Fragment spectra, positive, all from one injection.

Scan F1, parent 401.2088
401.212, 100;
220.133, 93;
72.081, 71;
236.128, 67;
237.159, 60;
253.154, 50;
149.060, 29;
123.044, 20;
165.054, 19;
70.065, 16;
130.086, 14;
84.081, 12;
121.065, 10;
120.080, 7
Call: By mass alone: 123.044 C7H7O2+, 72.081 C4H10N+, 70.065 C4H8N+. Possible markers: 70.065 (proline immonium). Tentative formulas, best first: C19H33N2O5S+, score 0.41. RT 3.1 min.

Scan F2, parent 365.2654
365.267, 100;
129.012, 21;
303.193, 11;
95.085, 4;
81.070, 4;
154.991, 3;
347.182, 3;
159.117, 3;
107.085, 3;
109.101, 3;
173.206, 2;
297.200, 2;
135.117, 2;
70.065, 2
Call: By mass alone: 159.117 C12H15+, 95.085 C7H11+, 81.070 C6H9+. RT 4.5 min.

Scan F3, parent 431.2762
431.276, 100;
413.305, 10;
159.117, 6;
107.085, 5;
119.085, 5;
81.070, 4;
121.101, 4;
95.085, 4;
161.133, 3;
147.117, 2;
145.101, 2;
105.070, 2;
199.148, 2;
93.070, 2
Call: Fragment formulas: 159.117 C12H15+, 107.085 C8H11+. Ion C24H40NaO5+, likely [M+Na]+ of C24H40O5; structure open. (p = 0.83). RT 4.5 min.
Ranked candidates for C24H40O5 [M+Na]+: cholic acid, CC(CCC(=O)O)C1CCC2C3C(O)CC4CC(O)CCC4(C)C3CC(O)C12C: 0.22; CC(C(=O)OCCO)C1CCC2C3C(O)CC4CC(O)CCC4(C)C3CCC12C: 0.05; 3alpha,11beta,12beta-Trihydroxy-5beta-cholan-24-oic Acid, CC(CCC(=O)O)C1CCC2C3CCC4CC(O)CCC4(C)C3C(O)C(O)C12C: 0.04; 6a,12a-Dihydroxylithocholic acid, CC(CCC(=O)O)C1CCC2C3CC(O)C4CC(O)CCC4(C)C3CC(O)C12C: 0.04; 1,3,12-Trihydroxycholan-24-oic acid, CC(CCC(=O)O)C1CCC2C3CCC4CC(O)CC(O)C4(C)C3CC(O)C12C: 0.03; something else: 0.62

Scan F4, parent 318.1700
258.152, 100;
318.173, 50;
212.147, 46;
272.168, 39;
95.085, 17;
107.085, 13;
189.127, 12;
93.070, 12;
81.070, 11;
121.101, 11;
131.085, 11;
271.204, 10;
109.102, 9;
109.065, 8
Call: Losses from the precursor: C5H7NO3 to 189.127. Fragment formulas: 272.168 C14H26NO2S+, 258.152 C13H24NO2S+, 212.147 C12H22NS+. Ion formula probably C15H28NO4S+. (p = 0.79). RT 4.6 min.

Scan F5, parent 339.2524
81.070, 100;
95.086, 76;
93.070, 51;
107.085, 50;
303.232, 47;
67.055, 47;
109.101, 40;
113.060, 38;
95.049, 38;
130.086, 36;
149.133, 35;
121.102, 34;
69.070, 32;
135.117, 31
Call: Losses from the precursor: 2 H2O to 303.232. Peaks explained: 95.086 C7H11+, 81.070 C6H9+. Tentatively the lipid FA 20:3;O2 (C20H34O4, [M+H]+). (p = 0.52). RT 3.8 min.

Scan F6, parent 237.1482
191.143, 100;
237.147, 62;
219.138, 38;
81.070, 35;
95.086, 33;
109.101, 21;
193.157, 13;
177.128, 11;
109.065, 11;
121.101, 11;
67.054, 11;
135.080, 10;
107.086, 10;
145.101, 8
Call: Losses from the precursor: H2O to 219.138, CO2 to 193.157, CH2O2 to 191.143, C2H4O2 to 177.128. Composition C14H21O3+; not identified further. A better scan would help confirm this. (p = 0.98). RT 4.9 min.

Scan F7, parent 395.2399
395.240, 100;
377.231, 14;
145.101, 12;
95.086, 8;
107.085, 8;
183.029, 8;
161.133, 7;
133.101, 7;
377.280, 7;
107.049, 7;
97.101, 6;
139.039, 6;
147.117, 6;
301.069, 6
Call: Ion C20H36NaO6+, likely [M+Na]+ of C20H36O6; structure open. A better scan would help confirm this. (p = 0.80). RT 4.6 min.

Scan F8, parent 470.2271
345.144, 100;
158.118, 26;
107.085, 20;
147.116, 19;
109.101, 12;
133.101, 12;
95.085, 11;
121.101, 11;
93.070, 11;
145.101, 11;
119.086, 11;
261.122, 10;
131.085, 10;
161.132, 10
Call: By mass alone: 158.118 C8H16NO2+, 147.116 C11H15+, 107.085 C8H11+. Tentative formulas, best first: C25H32N3O6+, score 0.36. RT 4.0 min.

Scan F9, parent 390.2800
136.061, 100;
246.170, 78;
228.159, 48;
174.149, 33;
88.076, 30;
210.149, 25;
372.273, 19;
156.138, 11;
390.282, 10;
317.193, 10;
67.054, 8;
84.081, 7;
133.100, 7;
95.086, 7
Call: By mass alone: 174.149 C9H20NO2+, 136.061 C5H6N5+, 88.076 C4H10NO+. Possible markers: 136.061 (protonated adenine). RT 3.6 min.

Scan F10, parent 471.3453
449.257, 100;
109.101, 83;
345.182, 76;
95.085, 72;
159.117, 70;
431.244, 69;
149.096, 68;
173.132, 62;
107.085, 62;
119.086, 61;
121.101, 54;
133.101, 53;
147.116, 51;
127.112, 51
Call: Assigned ions: 159.117 C12H15+, 109.101 C8H13+, 95.085 C7H11+. Ion C30H47O4+, likely [M+H]+ of C30H46O4; structure open. (p = 0.98). RT 5.1 min.
Ranked candidates for C30H46O4 [M+H]+: enoxolone, CC1(C(=O)O)CCC2(C)CCC3(C)C(=CC(=O)C4C5(C)CCC(O)C(C)(C)C5CCC43C)C2C1: 0.15; CC1(C)CCC2(C(=O)O)CCC3(CO)C(=CCC4C5(C)CCC(=O)C(C)(C)C5CCC43C)C2C1: 0.04; Lippiolidolic acid, C=C(C)C1OC(=O)CC2(C)CCC3(C)C(CCC4C(C)(CCC(=O)O)C(C(=C)C)CCC43C)C12: 0.04; something else: 0.77

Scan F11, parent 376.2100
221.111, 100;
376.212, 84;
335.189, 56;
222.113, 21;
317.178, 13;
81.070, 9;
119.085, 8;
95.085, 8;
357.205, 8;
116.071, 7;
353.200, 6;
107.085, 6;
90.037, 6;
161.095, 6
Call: By mass alone: 119.085 C9H11+, 95.085 C7H11+, 81.070 C6H9+. RT 4.8 min.

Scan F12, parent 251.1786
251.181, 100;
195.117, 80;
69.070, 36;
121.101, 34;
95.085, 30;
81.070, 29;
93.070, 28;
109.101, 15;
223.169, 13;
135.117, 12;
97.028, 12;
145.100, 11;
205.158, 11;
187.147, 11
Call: Losses from the precursor: C4H8 to 195.117. Tentative formulas, best first: C19H23+, score 0.77. Assuming C19H23+: main product ions: 195.117 C15H15+, 121.101 C9H13+, 95.085 C7H11+, 93.070 C7H9+, 81.070 C6H9+, 69.070 C5H9+. RT 4.6 min.

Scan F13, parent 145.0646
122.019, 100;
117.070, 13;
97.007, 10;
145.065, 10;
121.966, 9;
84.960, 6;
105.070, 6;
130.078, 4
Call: Losses from the precursor: CO to 117.070. Composition C10H9O+; not identified further. Possibly formed in the source. Some main peaks are unassigned, so the spectrum may be mixed. RT 3.3 min.

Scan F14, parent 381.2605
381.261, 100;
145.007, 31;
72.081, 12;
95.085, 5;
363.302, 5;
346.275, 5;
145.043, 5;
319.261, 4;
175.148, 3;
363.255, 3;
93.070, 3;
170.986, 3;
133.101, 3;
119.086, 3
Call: By mass alone: 95.085 C7H11+, 93.070 C7H9+, 72.081 C4H10N+. RT 4.8 min.

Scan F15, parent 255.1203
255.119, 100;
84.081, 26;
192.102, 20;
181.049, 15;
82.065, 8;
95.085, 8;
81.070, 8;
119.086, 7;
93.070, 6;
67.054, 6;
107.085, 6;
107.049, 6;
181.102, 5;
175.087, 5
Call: Likely inorganic or metal-containing ion. A better scan would help confirm this. (p = 0.78). RT 3.2 min.

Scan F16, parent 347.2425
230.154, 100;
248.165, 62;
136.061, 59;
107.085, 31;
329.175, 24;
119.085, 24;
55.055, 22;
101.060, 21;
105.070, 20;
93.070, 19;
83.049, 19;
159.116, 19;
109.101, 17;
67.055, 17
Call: By mass alone: 136.061 C5H6N5+, 119.085 C9H11+, 107.085 C8H11+. Possible markers: 136.061 (protonated adenine). RT 3.6 min.

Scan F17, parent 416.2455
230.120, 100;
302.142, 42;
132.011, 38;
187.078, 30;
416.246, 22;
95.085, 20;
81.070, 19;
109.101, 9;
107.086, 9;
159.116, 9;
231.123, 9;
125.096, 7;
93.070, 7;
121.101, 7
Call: Ion formula probably C21H38NO5S+. A better scan would help confirm this. (p = 0.84). RT 4.6 min.

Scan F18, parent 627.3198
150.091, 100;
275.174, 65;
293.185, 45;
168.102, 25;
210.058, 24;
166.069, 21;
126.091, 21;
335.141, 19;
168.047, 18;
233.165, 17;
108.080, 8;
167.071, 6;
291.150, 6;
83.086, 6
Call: Ion formula probably C33H47N4O6S+. (p = 0.81). RT 4.6 min.

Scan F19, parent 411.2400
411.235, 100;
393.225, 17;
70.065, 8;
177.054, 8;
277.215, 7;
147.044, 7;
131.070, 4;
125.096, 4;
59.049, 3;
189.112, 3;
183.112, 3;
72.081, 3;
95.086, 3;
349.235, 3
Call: By mass alone: 131.070 C6H11O3+, 125.096 C8H13O+, 70.065 C4H8N+. Possible markers: 70.065 (proline immonium). RT 3.7 min.

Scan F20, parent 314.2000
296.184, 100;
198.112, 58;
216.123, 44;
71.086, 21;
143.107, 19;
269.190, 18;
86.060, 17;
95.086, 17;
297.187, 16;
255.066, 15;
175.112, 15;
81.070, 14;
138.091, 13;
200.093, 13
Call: By mass alone: 95.086 C7H11+, 86.060 C4H8NO+, 71.086 C5H11+. RT 3.8 min.

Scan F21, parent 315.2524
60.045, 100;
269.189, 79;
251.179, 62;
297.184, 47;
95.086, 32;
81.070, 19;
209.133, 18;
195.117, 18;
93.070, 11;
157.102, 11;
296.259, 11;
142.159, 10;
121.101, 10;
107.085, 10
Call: Ion formula probably C18H35O4+. This ion alone may not settle the call. Some main peaks are unassigned, so the spectrum may be mixed. RT 4.6 min.

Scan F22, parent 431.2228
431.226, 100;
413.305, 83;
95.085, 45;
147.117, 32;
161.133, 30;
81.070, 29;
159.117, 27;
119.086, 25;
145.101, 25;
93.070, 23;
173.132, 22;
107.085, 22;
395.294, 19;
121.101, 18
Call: By mass alone: 161.133 C12H17+, 147.117 C11H15+, 95.085 C7H11+. RT 4.6 min.

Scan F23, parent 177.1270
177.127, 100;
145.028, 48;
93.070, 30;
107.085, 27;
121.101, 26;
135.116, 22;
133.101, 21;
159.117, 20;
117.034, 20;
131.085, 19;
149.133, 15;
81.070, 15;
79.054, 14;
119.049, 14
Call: Losses from the precursor: H2O to 159.117, CO to 149.133, C2H2O to 135.116, C2H6O to 131.085. Main product ions: 159.117 C12H15+, 135.116 C10H15+, 133.101 C10H13+, 121.101 C9H13+, 107.085 C8H11+, 93.070 C7H9+. Composition C12H17O+; not identified further. (p = 1.00). RT 3.9 min.

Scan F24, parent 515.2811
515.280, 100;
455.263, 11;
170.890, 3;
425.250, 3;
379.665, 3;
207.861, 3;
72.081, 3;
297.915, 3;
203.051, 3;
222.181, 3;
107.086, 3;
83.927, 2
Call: Ion formula probably C24H44NaO10+. A better scan would help confirm this. RT 4.0 min.

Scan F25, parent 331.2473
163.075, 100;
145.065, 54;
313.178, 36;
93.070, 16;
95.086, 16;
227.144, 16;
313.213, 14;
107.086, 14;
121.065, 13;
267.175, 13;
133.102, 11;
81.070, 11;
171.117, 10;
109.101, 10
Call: Ion C18H35O5+, likely [M+H]+ of C18H34O5; structure open. (p = 0.73). RT 4.2 min.

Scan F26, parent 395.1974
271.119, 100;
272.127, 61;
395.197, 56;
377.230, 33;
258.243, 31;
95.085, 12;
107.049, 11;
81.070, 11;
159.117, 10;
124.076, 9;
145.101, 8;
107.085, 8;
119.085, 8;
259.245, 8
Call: Ion formula probably C23H27N2O4+. A better scan would help confirm this. (p = 0.74). RT 4.3 min.

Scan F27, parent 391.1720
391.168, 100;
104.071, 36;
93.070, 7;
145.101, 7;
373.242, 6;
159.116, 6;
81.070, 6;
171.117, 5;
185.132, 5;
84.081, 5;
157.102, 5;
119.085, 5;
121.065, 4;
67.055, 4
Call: By mass alone: 145.101 C11H13+, 104.071 C4H10NO2+, 93.070 C7H9+. Tentative formulas, best first: C16H27N2O9+, score 0.09. RT 4.0 min.

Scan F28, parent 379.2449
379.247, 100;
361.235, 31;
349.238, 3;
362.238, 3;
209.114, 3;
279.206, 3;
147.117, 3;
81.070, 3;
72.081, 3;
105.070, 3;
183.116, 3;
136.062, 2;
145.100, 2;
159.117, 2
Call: Losses from the precursor: H2O to 361.235. Fragment formulas: 361.235 C20H34NaO4+, 209.114 C10H18NaO3+, 147.117 C11H15+. Ion formula probably C20H36NaO5+. (p = 0.55). RT 4.2 min.

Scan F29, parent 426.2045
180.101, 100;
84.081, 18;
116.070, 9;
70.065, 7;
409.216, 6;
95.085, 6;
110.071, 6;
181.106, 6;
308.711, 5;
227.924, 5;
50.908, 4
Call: By mass alone: 116.070 C5H10NO2+, 84.081 C5H10N+, 70.065 C4H8N+. Possible markers: 84.081 (lysine or pipecolate immonium). Tentative formulas, best first: C20H32N3O5S+, score 0.39. RT 3.4 min.

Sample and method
Sample origin: Mus musculus
Acquired on: Q Exactive
Preparation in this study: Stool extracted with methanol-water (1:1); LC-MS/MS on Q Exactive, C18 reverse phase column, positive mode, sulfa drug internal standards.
Sample metadata: sleep: sleep deprivation; treatment: BBS (control); latitude and longitude as deposited: 42.06 N, 87.67 W; extract: methanol-water (1:1); time: surgery; method: C18 reverse phase, positive mode, Q Exactive; material: stool; strain: C57BL/6N
Study: ONR Primary - Stool
MassIVE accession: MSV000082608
